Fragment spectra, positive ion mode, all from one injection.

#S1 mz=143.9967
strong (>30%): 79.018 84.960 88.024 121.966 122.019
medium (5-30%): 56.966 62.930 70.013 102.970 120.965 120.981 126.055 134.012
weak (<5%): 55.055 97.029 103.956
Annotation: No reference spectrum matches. No confident formula. By mass alone: 79.018 C5H3O+. Eluted at 6.6 min.

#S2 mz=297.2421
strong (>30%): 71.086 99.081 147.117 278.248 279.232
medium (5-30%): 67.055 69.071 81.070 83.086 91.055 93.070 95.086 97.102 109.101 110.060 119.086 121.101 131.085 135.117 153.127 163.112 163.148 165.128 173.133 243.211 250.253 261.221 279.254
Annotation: Ion formula C18H33O3+; adduct and structure open. Estimated probability 1.00. Eluted at 6.7 min.
Peak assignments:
  279.232 C18H31O2+ loss of H2O
  261.221 C18H29O+ loss of 2 H2O
  243.211 C18H27+ loss of 3 H2O
  165.128 C11H17O+ loss of C7H16O2
  163.148 C12H19+ loss of C6H14O3
  163.112 C11H15O+ loss of C7H18O2
  153.127 C10H17O+ loss of C8H16O2
  147.117 C11H15+ loss of C7H18O3
  135.117 C10H15+ loss of C8H18O3
  131.085 C10H11+ loss of C8H22O3
  121.101 C9H13+ loss of C9H20O3
  119.086 C9H11+ loss of C9H22O3
  109.101 C8H13+ loss of C10H20O3
  99.081 C6H11O+ loss of C12H22O2
  97.102 C7H13+
  95.086 C7H11+
  93.070 C7H9+
  91.055 C7H7+
  83.086 C6H11+
  81.070 C6H9+
  71.086 C5H11+
  69.071 C5H9+
  67.055 C5H7+

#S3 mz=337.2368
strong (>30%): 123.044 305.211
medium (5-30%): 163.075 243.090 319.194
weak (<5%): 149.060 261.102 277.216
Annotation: Tentative composition C20H33O4+. Estimated probability 0.52. Eluted at 6.5 min.
Chance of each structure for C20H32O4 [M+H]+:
  COC(=O)CCCCCCCCCCCCc1cc(O)cc(O)c1 (in silico) 0.14
  none of these 0.86
Peak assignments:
  305.211 C19H29O3+ loss of CH4O
  277.216 C18H29O2+ loss of C2H4O2
  163.075 C10H11O2+ loss of C10H22O2
  149.060 C9H9O2+ loss of C11H24O2
  123.044 C7H7O2+

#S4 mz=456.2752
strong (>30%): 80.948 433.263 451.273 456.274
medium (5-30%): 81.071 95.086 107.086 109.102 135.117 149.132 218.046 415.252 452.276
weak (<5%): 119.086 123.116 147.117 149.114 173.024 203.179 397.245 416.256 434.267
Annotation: Ion formula C22H43NNaO5S+; adduct and structure open. Another ion of the same compound would help confirm this. Some main peaks are unassigned, so the spectrum may be mixed. Eluted at 6.7 min.

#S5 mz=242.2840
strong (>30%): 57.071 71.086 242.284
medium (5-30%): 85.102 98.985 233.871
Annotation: Ion formula C16H36N+; adduct and structure open. Likely class: Organonitrogen compounds. This scan alone may not settle the call. Estimated probability 0.98. Eluted at 6.5 min.
Peak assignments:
  242.284 precursor
  85.102 C6H13+ loss of C10H23N
  71.086 C5H11+ loss of C11H25N
  57.071 C4H9+ loss of C12H27N

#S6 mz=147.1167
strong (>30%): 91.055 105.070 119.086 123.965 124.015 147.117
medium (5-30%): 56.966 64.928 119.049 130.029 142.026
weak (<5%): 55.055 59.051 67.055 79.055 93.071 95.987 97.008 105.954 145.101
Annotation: Tentative composition C11H15+. Estimated probability 0.89. Eluted at 6.5 min.
Peak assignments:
  147.117 precursor
  119.086 C9H11+ loss of C2H4
  105.070 C8H9+ loss of C3H6
  93.071 C7H9+ loss of C4H6
  91.055 C7H7+ loss of C4H8
  79.055 C6H7+ loss of C5H8
  67.055 C5H7+ loss of C6H8
  55.055 C4H7+ loss of C7H8

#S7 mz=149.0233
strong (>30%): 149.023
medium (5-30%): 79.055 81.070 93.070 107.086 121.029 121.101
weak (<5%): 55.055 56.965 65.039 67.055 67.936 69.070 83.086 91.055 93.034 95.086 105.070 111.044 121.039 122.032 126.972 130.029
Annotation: Ion formula C8H5O3+; adduct and structure open. Eluted at 6.7 min.

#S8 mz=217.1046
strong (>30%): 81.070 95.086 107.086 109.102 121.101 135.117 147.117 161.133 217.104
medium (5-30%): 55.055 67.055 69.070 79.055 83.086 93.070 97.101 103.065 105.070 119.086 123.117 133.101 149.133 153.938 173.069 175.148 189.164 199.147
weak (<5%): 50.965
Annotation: Tentative composition C8H18NaO5+. The call may need more than this one scan. Eluted at 6.7 min.

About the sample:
Source: Rattus norvegicus
Mass spectrometer: Q Exactive
Material: feces
Treatment: prebiotic diet (GOS and polydextrose)
Strain: Sprague Dawley
Latitude and longitude as deposited: 42.06 N, 87.67 W
Method: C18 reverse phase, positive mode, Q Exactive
Time: time point 1
Extract: methanol-water methanol-water (1:1)
Title: ONR Primary - Stool and Plasma
Repository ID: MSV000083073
